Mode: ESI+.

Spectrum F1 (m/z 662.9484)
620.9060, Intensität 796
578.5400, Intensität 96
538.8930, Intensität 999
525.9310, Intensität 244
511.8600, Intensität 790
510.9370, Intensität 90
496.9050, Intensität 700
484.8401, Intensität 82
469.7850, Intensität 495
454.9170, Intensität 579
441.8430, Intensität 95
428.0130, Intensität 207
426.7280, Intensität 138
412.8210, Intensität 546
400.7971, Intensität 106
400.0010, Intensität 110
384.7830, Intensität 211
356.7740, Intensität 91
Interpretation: Likely inorganic or metal-containing ion. Estimated probability 0.65. tR 2468 s.

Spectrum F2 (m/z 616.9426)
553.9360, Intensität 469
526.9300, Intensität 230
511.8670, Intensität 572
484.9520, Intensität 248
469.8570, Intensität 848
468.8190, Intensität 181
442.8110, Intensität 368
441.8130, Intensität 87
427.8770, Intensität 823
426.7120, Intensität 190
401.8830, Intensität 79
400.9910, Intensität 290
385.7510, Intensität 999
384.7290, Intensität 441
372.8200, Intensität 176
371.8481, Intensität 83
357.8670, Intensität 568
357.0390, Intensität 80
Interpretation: Likely inorganic or metal-containing ion. Estimated probability 0.65. tR 2467 s.

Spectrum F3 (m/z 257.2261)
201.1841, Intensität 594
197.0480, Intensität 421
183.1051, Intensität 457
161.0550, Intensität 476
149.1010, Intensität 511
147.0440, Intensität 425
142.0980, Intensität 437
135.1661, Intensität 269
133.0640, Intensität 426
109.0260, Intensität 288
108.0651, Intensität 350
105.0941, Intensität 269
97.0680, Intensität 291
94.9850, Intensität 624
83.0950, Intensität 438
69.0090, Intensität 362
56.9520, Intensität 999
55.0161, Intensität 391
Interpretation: No confident match or formula. tR 2466 s.

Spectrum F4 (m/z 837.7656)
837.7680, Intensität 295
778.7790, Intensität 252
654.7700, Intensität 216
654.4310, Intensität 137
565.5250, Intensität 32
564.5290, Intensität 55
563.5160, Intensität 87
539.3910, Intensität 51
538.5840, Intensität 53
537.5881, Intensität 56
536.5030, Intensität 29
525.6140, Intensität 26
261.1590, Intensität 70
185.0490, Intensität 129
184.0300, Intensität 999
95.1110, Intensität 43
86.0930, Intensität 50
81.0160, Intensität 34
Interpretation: Best ion formula, uncertain: C51H101N2O6+. Another ion of the same compound would help confirm this. tR 2466 s.

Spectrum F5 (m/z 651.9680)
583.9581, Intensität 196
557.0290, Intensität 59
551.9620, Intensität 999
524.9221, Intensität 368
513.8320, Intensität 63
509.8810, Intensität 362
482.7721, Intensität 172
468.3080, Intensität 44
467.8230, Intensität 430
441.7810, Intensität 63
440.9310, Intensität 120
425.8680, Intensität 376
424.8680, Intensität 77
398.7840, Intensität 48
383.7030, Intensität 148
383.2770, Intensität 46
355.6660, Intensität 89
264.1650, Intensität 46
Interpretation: Likely inorganic or metal-containing ion. Estimated probability 0.65. tR 2467 s.

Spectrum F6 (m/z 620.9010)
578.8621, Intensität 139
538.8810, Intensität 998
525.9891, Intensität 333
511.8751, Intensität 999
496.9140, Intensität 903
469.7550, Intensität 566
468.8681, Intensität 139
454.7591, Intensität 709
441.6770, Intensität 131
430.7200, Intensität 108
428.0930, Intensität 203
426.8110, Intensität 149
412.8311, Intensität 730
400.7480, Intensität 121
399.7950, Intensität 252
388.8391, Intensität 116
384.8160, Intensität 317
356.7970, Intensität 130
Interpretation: Likely inorganic or metal-containing ion. Estimated probability 0.65. tR 2468 s.

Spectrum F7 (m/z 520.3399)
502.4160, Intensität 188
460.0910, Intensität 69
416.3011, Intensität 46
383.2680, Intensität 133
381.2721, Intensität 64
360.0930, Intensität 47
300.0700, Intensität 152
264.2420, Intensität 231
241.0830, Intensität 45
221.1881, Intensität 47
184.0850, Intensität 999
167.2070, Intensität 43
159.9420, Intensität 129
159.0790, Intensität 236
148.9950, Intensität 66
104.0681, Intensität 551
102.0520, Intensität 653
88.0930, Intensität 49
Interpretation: Best ion formula, uncertain: C26H51NO7P+. A better scan would help confirm this. tR 2468 s.

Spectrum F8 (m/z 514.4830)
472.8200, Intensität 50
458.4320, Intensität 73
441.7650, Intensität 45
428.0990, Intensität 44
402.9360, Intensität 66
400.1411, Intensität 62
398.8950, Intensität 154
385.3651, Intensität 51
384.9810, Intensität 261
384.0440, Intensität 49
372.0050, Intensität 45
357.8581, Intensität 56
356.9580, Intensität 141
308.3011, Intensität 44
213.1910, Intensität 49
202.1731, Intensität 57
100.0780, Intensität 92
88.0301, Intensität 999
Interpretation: Best ion formula, uncertain: C31H64NO4+. Estimated probability 0.75. tR 2465 s.
Peaks:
385.3651 C24H49O3+
88.0301 C7H4+•

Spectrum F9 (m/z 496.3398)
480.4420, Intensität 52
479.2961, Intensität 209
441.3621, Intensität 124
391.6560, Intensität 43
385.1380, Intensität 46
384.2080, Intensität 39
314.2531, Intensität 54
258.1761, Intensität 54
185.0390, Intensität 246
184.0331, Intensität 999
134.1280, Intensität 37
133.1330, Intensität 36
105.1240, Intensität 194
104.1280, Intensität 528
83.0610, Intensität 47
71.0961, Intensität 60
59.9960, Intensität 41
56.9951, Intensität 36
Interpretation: Best ion formula, uncertain: C24H51NO7P+. A better scan would help confirm this. Some main peaks are unassigned, so the spectrum may be mixed. tR 2466 s.

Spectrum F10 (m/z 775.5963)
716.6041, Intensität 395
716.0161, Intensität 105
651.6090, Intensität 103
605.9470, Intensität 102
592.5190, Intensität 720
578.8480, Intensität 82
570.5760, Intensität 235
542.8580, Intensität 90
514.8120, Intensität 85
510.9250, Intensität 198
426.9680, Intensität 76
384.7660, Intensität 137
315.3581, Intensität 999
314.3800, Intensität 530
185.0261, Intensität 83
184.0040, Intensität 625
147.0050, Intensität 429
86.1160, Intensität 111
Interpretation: Best ion formula, uncertain: C42H84N2O8P+. tR 2466 s.

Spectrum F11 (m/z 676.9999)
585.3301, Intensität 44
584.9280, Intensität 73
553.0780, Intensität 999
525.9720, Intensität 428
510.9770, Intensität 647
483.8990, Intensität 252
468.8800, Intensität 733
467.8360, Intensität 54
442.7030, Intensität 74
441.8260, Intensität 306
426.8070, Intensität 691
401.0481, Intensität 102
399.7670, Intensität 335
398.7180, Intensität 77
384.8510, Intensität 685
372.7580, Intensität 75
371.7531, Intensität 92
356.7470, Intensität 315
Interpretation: Likely inorganic or metal-containing ion. Estimated probability 0.65. tR 2468 s.

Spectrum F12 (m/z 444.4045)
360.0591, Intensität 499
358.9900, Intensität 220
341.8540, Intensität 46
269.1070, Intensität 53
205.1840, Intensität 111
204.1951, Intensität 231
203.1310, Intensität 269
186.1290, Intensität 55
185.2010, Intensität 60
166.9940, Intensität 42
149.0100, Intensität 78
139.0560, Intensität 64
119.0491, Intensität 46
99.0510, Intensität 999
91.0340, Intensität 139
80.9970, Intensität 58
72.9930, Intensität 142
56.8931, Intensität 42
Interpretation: Best ion formula, uncertain: C26H54NO4+. Some main peaks are unassigned, so the spectrum may be mixed. tR 2465 s.

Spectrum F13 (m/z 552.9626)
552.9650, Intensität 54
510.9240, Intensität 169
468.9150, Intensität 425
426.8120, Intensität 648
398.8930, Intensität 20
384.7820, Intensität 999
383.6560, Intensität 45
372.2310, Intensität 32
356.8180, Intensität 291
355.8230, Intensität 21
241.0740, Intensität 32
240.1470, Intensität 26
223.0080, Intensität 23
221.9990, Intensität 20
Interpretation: Likely inorganic or metal-containing ion. Estimated probability 0.65. tR 2466 s.

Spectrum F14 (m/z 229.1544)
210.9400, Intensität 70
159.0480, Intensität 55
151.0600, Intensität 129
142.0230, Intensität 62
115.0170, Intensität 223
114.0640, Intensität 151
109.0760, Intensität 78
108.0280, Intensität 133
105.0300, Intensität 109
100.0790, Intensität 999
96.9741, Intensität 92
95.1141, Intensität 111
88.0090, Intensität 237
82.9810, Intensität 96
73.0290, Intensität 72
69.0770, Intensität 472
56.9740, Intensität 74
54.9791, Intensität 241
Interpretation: Best ion formula, uncertain: C11H21N2O3+. A better scan would help confirm this. Some main peaks are unassigned, so the spectrum may be mixed. tR 2468 s.

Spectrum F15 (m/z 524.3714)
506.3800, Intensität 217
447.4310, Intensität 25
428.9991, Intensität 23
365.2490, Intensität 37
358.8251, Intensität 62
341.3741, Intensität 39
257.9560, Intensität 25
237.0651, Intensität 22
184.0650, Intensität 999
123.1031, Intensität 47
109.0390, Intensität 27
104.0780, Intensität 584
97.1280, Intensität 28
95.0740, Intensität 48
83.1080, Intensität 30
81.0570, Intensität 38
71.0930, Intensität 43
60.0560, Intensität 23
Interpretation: Best ion formula, uncertain: C26H55NO7P+. Class: Glycerophospholipids. Estimated probability 0.86. tR 2467 s.

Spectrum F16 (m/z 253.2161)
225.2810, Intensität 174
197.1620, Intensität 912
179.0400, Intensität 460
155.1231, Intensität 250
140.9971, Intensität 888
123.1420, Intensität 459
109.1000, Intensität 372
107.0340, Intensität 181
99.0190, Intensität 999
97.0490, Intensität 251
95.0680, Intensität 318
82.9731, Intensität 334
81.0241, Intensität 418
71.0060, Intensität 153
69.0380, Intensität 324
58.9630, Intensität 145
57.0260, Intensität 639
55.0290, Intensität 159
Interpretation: Best ion formula, uncertain: C16H29O2+. Some main peaks are unassigned, so the spectrum may be mixed. tR 2467 s.

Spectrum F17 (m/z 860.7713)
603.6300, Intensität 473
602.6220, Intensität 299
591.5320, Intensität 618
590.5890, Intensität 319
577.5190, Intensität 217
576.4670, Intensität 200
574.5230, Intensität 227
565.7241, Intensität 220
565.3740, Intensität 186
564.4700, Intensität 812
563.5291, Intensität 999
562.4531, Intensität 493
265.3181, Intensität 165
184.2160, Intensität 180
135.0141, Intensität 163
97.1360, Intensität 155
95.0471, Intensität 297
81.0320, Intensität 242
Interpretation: Best ion formula, uncertain: C54H102NO6+. tR 2466 s.

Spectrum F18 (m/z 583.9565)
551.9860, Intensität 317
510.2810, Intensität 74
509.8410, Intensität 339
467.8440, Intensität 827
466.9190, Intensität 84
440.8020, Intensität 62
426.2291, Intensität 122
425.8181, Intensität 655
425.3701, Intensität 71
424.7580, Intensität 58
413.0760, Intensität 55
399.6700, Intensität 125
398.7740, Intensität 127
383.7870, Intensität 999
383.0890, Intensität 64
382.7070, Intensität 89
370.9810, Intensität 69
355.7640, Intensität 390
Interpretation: Likely inorganic or metal-containing ion. Estimated probability 0.65. tR 2467 s.

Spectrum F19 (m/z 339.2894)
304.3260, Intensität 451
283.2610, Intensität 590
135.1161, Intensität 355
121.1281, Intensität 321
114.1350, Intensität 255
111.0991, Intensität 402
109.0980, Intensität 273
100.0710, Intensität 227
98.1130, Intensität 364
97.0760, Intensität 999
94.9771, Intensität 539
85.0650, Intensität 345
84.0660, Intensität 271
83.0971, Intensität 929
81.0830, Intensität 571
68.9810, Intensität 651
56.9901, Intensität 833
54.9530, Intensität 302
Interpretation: Best ion formula, uncertain: C21H39O3+. Some main peaks are unassigned, so the spectrum may be mixed. tR 2467 s.

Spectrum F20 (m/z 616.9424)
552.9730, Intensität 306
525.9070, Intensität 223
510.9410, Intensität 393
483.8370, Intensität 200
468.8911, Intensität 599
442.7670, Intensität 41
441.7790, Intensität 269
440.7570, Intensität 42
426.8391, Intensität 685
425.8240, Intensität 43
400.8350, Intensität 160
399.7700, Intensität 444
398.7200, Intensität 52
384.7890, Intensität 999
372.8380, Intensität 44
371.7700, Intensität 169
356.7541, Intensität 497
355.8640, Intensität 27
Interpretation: Likely inorganic or metal-containing ion. Estimated probability 0.65. tR 2466 s.

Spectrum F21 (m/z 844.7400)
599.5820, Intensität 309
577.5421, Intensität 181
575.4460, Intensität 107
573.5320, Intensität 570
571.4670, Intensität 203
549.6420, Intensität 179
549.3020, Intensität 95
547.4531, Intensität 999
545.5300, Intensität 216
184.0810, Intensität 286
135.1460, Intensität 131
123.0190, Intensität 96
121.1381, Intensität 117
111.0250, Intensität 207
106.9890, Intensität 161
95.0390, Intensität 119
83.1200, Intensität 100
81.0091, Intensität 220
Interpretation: Best ion formula, uncertain: C53H98NO6+. tR 2466 s.

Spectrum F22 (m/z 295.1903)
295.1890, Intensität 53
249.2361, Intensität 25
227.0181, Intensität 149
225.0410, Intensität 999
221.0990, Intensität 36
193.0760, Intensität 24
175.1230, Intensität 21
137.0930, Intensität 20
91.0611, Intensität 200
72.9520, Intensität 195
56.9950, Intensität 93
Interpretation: Likely siloxane background ion. Estimated probability 0.95. tR 2467 s.

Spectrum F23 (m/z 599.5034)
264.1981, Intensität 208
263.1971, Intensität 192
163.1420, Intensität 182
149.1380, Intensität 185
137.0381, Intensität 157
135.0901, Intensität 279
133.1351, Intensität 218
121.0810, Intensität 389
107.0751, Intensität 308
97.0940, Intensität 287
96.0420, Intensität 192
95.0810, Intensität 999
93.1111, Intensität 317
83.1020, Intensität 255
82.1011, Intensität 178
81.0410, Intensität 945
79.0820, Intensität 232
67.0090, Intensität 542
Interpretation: Best ion formula, uncertain: C39H67O4+. Some main peaks are unassigned, so the spectrum may be mixed. tR 2465 s.

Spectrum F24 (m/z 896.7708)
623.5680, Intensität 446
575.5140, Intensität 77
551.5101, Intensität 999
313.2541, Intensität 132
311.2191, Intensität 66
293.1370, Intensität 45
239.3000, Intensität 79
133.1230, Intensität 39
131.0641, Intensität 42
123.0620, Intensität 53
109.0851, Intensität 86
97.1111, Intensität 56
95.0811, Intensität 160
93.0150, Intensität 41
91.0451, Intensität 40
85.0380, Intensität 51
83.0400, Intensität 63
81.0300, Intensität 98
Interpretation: Best ion formula, uncertain: C57H102NO6+. tR 2468 s.

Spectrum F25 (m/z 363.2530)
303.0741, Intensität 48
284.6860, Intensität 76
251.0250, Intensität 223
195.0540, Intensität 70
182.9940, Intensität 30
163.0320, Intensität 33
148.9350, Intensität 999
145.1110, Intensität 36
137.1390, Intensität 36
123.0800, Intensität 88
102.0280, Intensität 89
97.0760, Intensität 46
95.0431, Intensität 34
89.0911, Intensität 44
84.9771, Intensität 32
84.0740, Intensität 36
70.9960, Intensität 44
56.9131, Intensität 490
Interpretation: Best ion formula, uncertain: C22H35O4+. Some main peaks are unassigned, so the spectrum may be mixed. tR 2467 s.

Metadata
Organism or sample type: Homo sapiens
Instrument: Orbitrap Eclipse
This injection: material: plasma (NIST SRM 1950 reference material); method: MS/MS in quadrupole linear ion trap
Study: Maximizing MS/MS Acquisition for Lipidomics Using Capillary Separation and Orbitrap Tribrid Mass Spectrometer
Keywords: lipidomics, nanoLC, tribrid instrument
